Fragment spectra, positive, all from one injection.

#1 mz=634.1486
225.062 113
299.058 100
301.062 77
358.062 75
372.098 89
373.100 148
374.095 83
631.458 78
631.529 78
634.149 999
Formula: undetermined. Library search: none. It comes off at 11.4 min.

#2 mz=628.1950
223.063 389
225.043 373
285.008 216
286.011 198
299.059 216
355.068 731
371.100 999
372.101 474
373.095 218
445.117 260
Likely siloxane background ion. Estimated probability 0.95. It comes off at 11.4 min.

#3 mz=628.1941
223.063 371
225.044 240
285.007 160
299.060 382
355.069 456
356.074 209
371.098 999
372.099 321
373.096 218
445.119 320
Likely siloxane background ion. Estimated probability 0.95. It comes off at 11.4 min.

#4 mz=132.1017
86.097 808 C5H12N+ (loss of CH2O2)
111.024 31
120.025 57
132.101 999 precursor
Likely formula C6H13NO2 ([M+H]+, ion C6H14NO2+). Likely class: Carboxylic acids and derivatives. This scan alone may not settle the call. Estimated probability 0.92. It comes off at 11.3 min.
Candidates for C6H13NO2 [M+H]+, with the chance of each: Leucine, CC(C)CC(N)C(=O)O 0.39; Isoleucine, CCC(C)C(N)C(=O)O 0.11; none of these 0.50

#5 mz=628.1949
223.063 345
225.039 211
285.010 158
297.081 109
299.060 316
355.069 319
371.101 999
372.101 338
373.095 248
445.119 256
Likely siloxane background ion. Estimated probability 0.95. It comes off at 11.5 min.

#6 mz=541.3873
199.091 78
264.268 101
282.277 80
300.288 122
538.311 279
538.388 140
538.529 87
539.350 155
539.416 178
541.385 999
Tentative composition C34H53O5+. This scan alone may not settle the call. It comes off at 11.4 min.

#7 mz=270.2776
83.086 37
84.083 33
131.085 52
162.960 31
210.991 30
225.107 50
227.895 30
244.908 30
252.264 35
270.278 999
Tentative composition C17H36NO+. It comes off at 11.3 min.

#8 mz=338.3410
83.088 22
95.086 33 C7H11+
114.093 22
135.115 35
149.133 19 C11H17+
167.142 27 C11H19O+
303.306 28 C22H39+ (loss of H2O + NH3)
321.316 119 C22H41O+ (loss of NH3)
322.319 46
338.341 999 precursor
Likely formula C22H43NO ([M+H]+, ion C22H44NO+). Estimated probability 0.89. It comes off at 11.6 min.

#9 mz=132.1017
86.097 622 C5H12N+ (loss of CH2O2)
87.102 39
106.014 25
109.022 27
110.015 25
115.962 33
120.013 27
132.102 999 precursor
[M+H]+ of C6H13NO2; a weak lead is Leucine, CC(C)CC(N)C(=O)O or something close to it. Likely class: Carboxylic acids and derivatives. This scan alone may not settle the call. Estimated probability 0.55. It comes off at 11.3 min.
Candidates for C6H13NO2 [M+H]+, with the chance of each: Leucine, CC(C)CC(N)C(=O)O 0.55; Isoleucine, CCC(C)C(N)C(=O)O 0.04; none of these 0.41

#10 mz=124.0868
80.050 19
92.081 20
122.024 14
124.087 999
The ion is C6H10N3+. This scan alone may not settle the call. It comes off at 11.7 min.

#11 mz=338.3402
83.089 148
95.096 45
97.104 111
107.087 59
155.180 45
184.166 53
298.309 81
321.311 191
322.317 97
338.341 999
Tentative composition C22H44NO+. It comes off at 11.5 min.

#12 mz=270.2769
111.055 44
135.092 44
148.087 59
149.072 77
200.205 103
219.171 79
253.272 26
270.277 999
Tentative composition C17H36NO+. This scan alone may not settle the call. It comes off at 11.3 min.

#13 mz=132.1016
86.015 35
86.097 940 C5H12N+ (loss of CH2O2)
87.102 82
88.006 46
97.010 124
112.017 52
132.101 999 precursor
Likely formula C6H13NO2 ([M+H]+, ion C6H14NO2+). Likely class: Carboxylic acids and derivatives. This scan alone may not settle the call. Estimated probability 0.93. It comes off at 11.5 min.
Candidates for C6H13NO2 [M+H]+, with the chance of each: Leucine, CC(C)CC(N)C(=O)O 0.47; Isoleucine, CCC(C)C(N)C(=O)O 0.06; none of these 0.47

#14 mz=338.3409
83.086 26 C6H11+
97.102 28 C7H13+
111.118 32 C8H15+
114.089 32
128.106 38 C7H14NO+
137.131 36
139.115 25
303.305 54 C22H39+ (loss of H2O + NH3)
321.313 124 C22H41O+ (loss of NH3)
338.341 999 precursor
Likely the lipid FA 22:1 amide (C22H43NO, [M+H]+). Estimated probability 0.78. It comes off at 11.6 min.

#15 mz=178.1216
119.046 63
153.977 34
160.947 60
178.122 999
The ion is C11H16NO+. This scan alone may not settle the call. It comes off at 11.3 min.

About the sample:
Organism or sample type: Mus musculus
Mass spectrometer: maXis
Genotype: Pigr knockout
Strain: C57Bl/6
Treatment: high-fat diet
Health: T1d, NASH driven HCC
Method: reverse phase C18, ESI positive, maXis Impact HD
Extract: ethanol-water (9:1)
Time: 6 months
Material: feces
Antibiotics: none
Title: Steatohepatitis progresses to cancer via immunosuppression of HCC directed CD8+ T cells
Tags: Steatohepatitis, cancer, immunosuppression, NASH, NAFLD, HCC
Repository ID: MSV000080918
